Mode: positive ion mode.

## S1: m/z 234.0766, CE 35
54.009:1 112.073:18[C4H11NNaO+ loss of C3H6O3S] 122.979:2 144.993:100[C3H6NaO3S+ loss of C4H11NO] 152.897:1 163.004:2 193.095:2 205.049:2 234.076:31[C7H17NNaO4S+ precursor]
C7H17NNaO4S+; most likely C7H17NO4S as [M+Na]+. No structure assigned. Likely class: Organic sulfonic acids and derivatives. Retention time: 0.5 min.
Ranked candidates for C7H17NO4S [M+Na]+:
  32% C[N+](C)(CCO)CCCS(=O)(=O)[O-]
  68% not listed

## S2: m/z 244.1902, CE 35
57.934:35 69.071:57[C5H9+ loss of C8H17NO3] 81.071:80[C6H9+ loss of C7H17NO3] 83.086:100[C6H11+ loss of C7H15NO3] 95.086:63[C7H11+ loss of C6H15NO3] 97.102:70[C7H13+ loss of C6H13NO3] 107.086:68[C8H11+ loss of C5H15NO3] 163.148:71[C12H19+ loss of CH7NO3] 181.160:48[C12H21O+ loss of CH5NO2]
Composition C13H26NO3+; not identified further. A better scan would help confirm this. Retention time: 0.7 min.

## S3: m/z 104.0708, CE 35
57.035:27[C3H5O+ loss of CH5NO] 58.066:92[C3H8N+ loss of CH2O2] 60.082:86[C3H10N+ loss of CO2] 62.930:57 86.061:96[C4H8NO+ loss of H2O] 101.913:24 104.071:100[C4H10NO2+ precursor]
Likely 3-aminoisobutanoic acid, CC(CN)C(=O)O or a close isomer (C4H9NO2, [M+H]+). Likely class: Carboxylic acids and derivatives. Retention time: 0.8 min.
Ranked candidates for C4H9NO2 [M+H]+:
  35% 3-aminoisobutanoic acid, CC(CN)C(=O)O
  65% not listed

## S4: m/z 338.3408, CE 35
69.071:89[C5H9+] 71.086:49[C5H11+] 81.070:48[C6H9+] 83.086:100[C6H11+] 85.102:30[C6H13+] 95.086:56[C7H11+] 97.065:26[C6H9O+] 97.102:92[C7H13+] 100.076:33[C5H10NO+] 109.101:35[C8H13+] 111.117:41[C8H15+] 114.092:33[C6H12NO+] 121.101:38[C9H13+] 135.117:38[C10H15+]
C22H44NO+; most likely C22H43NO as [M+H]+. No structure assigned. Likely class: Fatty Acyls. Retention time: 0.9 min.

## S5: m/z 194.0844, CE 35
59.050:4[C3H7O+ loss of C4H9NO2S] 71.074:11 72.081:90[C4H10N+ loss of C3H6O3S] 91.055:6[C7H7+ loss of H9NO3S] 123.011:36[C3H7O3S+ loss of C4H9N] 135.044:9 141.022:7 143.908:3 147.080:21 148.113:14 194.085:100[C7H16NO3S+ precursor]
[M+H-H2O]+ of C7H17NO4S; a weak lead is 3-[2-hydroxypropyl(methyl)amino]propane-1-sulfonic acid, CC(O)CN(C)CCCS(=O)(=O)O or something close to it. Retention time: 1.0 min.
Ranked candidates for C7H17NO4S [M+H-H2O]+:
  27% 3-[2-hydroxypropyl(methyl)amino]propane-1-sulfonic acid, CC(O)CN(C)CCCS(=O)(=O)O
  3% C[N+](C)(CCO)CCCS(=O)(=O)[O-]
  70% not listed

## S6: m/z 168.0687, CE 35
53.012:1 58.066:2[C3H8N+ loss of C2H6O3S] 72.034:1 95.061:2 106.869:2 123.012:15[C3H7O3S+ loss of C2H7N] 141.023:2 153.850:2 168.069:100[C5H14NO3S+ precursor]
Best ion formula, uncertain: C5H14NO3S+. Possibly formed in the source. Retention time: 1.1 min.

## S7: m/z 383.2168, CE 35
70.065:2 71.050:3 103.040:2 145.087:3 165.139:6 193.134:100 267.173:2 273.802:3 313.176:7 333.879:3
Tentative formulas, best first: C19H31N2O6+ (score 0.54, explains 87%). Top candidate: [M+H]+ of C19H30N2O6. Assuming C19H31N2O6+: main product ions: 313.176 C15H25N2O5+, 193.134 C11H17N2O+, 165.139 C10H17N2+. Retention time: 1.1 min.

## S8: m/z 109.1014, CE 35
67.055:99[C5H7+ loss of C3H6] 67.085:10 71.048:11 81.071:31[C6H9+ loss of C2H4] 106.854:14 109.101:100[C8H13+ precursor]
Best ion formula, uncertain: C8H13+. Retention time: 1.2 min.

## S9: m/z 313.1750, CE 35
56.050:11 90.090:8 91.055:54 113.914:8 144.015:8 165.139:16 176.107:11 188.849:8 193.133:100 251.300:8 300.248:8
Tentative formulas, best first: C15H25N2O5+ (score 0.55, explains 62%). Top candidate: [M+H]+ of C15H24N2O5. Assuming C15H25N2O5+: peaks explained: 193.133 C11H17N2O+, 176.107 C11H14NO+, 165.139 C10H17N2+, 91.055 C7H7+, 56.050 C3H6N+. Retention time: 1.2 min.

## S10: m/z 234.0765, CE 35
65.018:2 85.118:2 112.074:14[C4H11NNaO+ loss of C3H6O3S] 144.993:100[C3H6NaO3S+ loss of C4H11NO] 168.016:2 199.189:2 218.156:1 234.076:23[C7H17NNaO4S+ precursor]
C7H17NNaO4S+; most likely C7H17NO4S as [M+Na]+. No structure assigned. Likely class: Organic sulfonic acids and derivatives. Retention time: 1.3 min.
Ranked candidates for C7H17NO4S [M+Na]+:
  32% C[N+](C)(CCO)CCCS(=O)(=O)[O-]
  68% not listed

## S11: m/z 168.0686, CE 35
68.994:2 123.011:17[C3H7O3S+ loss of C2H7N] 168.069:100[C5H14NO3S+ precursor]
Best ion formula, uncertain: C5H14NO3S+. Possibly formed in the source. Retention time: 1.5 min.

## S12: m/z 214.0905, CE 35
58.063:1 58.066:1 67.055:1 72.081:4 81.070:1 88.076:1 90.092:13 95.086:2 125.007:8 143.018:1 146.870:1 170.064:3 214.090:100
Tentative formulas, best first: C10H16NO2S+ (score 0.45, explains 91%). Low-mass fragments fit 95.086 C7H11+, 90.092 C4H12NO+, 81.070 C6H9+, 72.081 C4H10N+, 58.066 C3H8N+. Retention time: 1.5 min.

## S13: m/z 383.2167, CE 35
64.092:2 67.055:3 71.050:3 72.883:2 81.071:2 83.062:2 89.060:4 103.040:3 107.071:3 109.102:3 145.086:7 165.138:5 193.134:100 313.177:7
Tentative formulas, best first: C19H31N2O6+ (score 0.59, explains 85%). Top candidate: [M+H]+ of C19H30N2O6. Assuming C19H31N2O6+: assigned ions: 313.177 C15H25N2O5+, 193.134 C11H17N2O+, 165.138 C10H17N2+, 145.086 C7H13O3+. Retention time: 1.6 min.

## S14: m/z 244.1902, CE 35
69.071:67[C5H9+ loss of C8H17NO3] 81.071:56[C6H9+ loss of C7H17NO3] 83.086:100[C6H11+ loss of C7H15NO3] 93.071:33[C7H9+ loss of C6H17NO3] 95.086:74[C7H11+ loss of C6H15NO3] 97.102:95[C7H13+ loss of C6H13NO3] 107.086:52[C8H11+ loss of C5H15NO3] 121.102:32[C9H13+ loss of C4H13NO3] 163.149:95[C12H19+ loss of CH7NO3] 173.133:35[C13H17+ loss of H9NO3] 216.139:37
Composition C13H26NO3+; not identified further. A better scan would help confirm this. Retention time: 1.6 min.

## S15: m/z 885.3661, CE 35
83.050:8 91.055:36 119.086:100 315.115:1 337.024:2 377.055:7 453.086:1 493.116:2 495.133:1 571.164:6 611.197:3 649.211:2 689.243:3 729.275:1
Low-mass fragments fit 119.086 C9H11+, 91.055 C7H7+. Often a marker: 91.055 (benzyl or tropylium); isomers are possible. Retention time: 1.6 min.

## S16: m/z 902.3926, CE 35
83.050:7[C5H7O+] 91.055:28[C7H7+] 119.086:100[C9H11+] 184.073:3 337.024:2 377.055:9 455.101:2 493.116:3 495.133:2 571.165:10 611.197:4 649.211:7 689.243:12[C38H43O8P2+] 729.275:4
Tentatively CC(C)(c1ccccc1)c1ccc(OP2(=O)OCC3(CO2)COP(=O)(Oc2ccc(C(C)(C)c4ccccc4)cc2C(C)(C)c2ccccc2)OC3)c(C(C)(C)c2ccccc2)c1 (C53H58O8P2, [M+NH4]+). Retention time: 1.7 min.

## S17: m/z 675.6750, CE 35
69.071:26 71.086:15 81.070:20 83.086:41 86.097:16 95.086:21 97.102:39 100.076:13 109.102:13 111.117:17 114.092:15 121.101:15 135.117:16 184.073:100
Low-mass fragments fit 135.117 C10H15+, 121.101 C9H13+, 111.117 C8H15+, 109.102 C8H13+, 97.102 C7H13+, 95.086 C7H11+, 86.097 C5H12N+, 83.086 C6H11+, 81.070 C6H9+, 71.086 C5H11+, 69.071 C5H9+. Retention time: 1.8 min.

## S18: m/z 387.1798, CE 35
69.034:1 79.055:1 83.050:1 93.070:1 105.070:100[C8H9+] 119.049:2 121.065:3 175.016:3 331.130:1
Tentatively Cc1ccc(C2OC3COC(c4ccc(C)cc4)OC3C(C(O)CO)O2)cc1 (C22H26O6, [M+H]+). Retention time: 1.8 min.
Ranked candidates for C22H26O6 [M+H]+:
  50% Cc1ccc(C2OC3COC(c4ccc(C)cc4)OC3C(C(O)CO)O2)cc1
  5% Cc1ccc(C2OCC(C3OC(c4ccc(C)cc4)OC3C(O)CO)O2)cc1
  4% Cc1ccc(C2OCC(C(O)C(O)C3COC(c4ccc(C)cc4)O3)O2)cc1
  41% not listed

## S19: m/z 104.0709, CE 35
52.899:21 57.034:27[C3H5O+ loss of CH5NO] 58.066:81[C3H8N+ loss of CH2O2] 60.082:71[C3H10N+ loss of CO2] 62.930:38 66.078:24 86.061:100[C4H8NO+ loss of H2O] 104.071:80[C4H10NO2+ precursor]
Likely 3-aminoisobutanoic acid, CC(CN)C(=O)O or a close isomer (C4H9NO2, [M+H]+). Likely class: Carboxylic acids and derivatives. Retention time: 2.0 min.
Ranked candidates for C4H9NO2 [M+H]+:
  35% 3-aminoisobutanoic acid, CC(CN)C(=O)O
  65% not listed

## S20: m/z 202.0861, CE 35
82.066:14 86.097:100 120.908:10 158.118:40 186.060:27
Low-mass fragments fit 82.066 C5H8N+. The spectrum may be mixed. Retention time: 2.0 min.

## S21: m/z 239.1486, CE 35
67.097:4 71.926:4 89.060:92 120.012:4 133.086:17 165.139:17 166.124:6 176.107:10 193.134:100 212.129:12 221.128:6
Best ion formula, uncertain: C10H23O6+. This spectrum alone may not be enough to confirm it. Much of the strong signal is not assigned to this ion. Retention time: 2.1 min.

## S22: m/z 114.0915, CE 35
70.066:100[C4H8N+ loss of C2H4O] 74.928:53 88.076:47[C4H10NO+ loss of C2H2] 92.949:36
C6H12NO+; most likely C6H11NO as [M+H]+. No structure assigned. Retention time: 2.1 min.
Ranked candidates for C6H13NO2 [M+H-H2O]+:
  16% 4-(2-Hydroxyethyl)morpholine, OCCN1CCOCC1
  84% not listed

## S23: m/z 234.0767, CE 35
112.074:16[C4H11NNaO+ loss of C3H6O3S] 144.993:100[C3H6NaO3S+ loss of C4H11NO] 163.004:2 234.077:27[C7H17NNaO4S+ precursor]
C7H17NNaO4S+; most likely C7H17NO4S as [M+Na]+. No structure assigned. Likely class: Organic sulfonic acids and derivatives. Retention time: 2.1 min.
Ranked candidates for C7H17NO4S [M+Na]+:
  33% C[N+](C)(CCO)CCCS(=O)(=O)[O-]
  67% not listed

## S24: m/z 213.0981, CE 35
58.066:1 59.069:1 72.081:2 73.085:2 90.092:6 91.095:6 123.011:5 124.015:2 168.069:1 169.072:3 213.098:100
Composition C7H18NO4S+; not identified further. Likely class: Organic sulfonic acids and derivatives. The selected precursor is its M+1 isotope peak. Retention time: 2.2 min.

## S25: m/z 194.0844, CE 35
50.001:3 52.935:2 57.992:3 59.050:3 71.074:8 72.081:100[C4H10N+ loss of C3H6O3S] 91.055:6[C7H7+ loss of H9NO3S] 123.011:44[C3H7O3S+ loss of C4H9N] 135.044:7 147.081:10 148.112:13 166.143:3 194.085:90[C7H16NO3S+ precursor]
Best ion formula, uncertain: C7H16NO3S+. Retention time: 2.3 min.

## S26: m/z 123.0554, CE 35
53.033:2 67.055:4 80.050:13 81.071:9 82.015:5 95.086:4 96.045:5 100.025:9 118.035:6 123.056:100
[M+H]+ of C6H6N2O; a weak lead is Nicotinamide, NC(=O)c1cccnc1 or something close to it. The spectrum may be mixed. Retention time: 2.4 min.

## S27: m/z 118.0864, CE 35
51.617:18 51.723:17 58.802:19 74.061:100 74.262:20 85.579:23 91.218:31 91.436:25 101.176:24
Composition C5H12NO2+; not identified further. A better scan would help confirm this. Much of the strong signal is not assigned to this ion. Retention time: 2.5 min.

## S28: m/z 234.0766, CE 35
66.006:1 69.919:1 112.074:19[C4H11NNaO+ loss of C3H6O3S] 135.832:1 144.993:100[C3H6NaO3S+ loss of C4H11NO] 163.004:3 166.888:1 234.077:30[C7H17NNaO4S+ precursor]
C7H17NNaO4S+; most likely C7H17NO4S as [M+Na]+. No structure assigned. Likely class: Organic sulfonic acids and derivatives. Retention time: 2.5 min.
Ranked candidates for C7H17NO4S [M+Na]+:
  33% C[N+](C)(CCO)CCCS(=O)(=O)[O-]
  67% not listed

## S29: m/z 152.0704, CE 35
81.071:31[C6H9+ loss of C2HNO2] 108.081:38[C7H10N+ loss of CO2] 109.065:40[C7H9O+ loss of HNCO] 126.092:100
C8H10NO2+; most likely C8H9NO2 as [M+H]+. No structure assigned. Retention time: 2.6 min.
Ranked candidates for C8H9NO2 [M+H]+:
  31% 1,2,3,6-Tetrahydrophthalimide, O=C1NC(=O)C2CC=CCC12
  3% 4-(Methylamino)benzoic acid, CNc1ccc(C(=O)O)cc1
  66% not listed

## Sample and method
Organism or sample type: Homo sapiens
Mass spectrometer: Thermo Q Exactive Orbitrap
Preparation in this study: Cells rinsed in ice-cold ammonium acetate, extracted with 80% methanol, dried, resuspended in water/acetonitrile; ZIC-pHILIC HILIC column, Q-Exactive, polarity switching, MS1 resolution 70,000.
Material: primary NK cells from blood
Treatment: IL-2 and IL-15 stimulation
Time: day 3
Project: Primary human and mouse NK cell metabolomics
